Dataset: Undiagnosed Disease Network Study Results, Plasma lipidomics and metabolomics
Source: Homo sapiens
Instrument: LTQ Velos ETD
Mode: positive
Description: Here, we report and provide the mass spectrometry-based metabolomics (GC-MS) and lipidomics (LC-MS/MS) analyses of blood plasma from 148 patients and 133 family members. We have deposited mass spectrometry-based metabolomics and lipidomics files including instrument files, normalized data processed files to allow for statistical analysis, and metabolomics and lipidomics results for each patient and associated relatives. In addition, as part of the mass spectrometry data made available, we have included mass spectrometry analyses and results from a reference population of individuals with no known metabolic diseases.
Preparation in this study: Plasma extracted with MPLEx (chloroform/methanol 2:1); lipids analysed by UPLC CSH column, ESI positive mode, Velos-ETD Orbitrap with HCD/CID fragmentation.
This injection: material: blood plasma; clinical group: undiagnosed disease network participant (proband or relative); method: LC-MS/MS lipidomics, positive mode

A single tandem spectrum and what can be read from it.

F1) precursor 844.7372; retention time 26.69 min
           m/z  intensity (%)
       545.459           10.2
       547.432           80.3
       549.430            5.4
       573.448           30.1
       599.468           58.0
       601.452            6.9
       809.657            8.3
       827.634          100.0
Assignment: Ion formula probably C53H98NO6+. Much of the strong signal is not assigned to this ion.
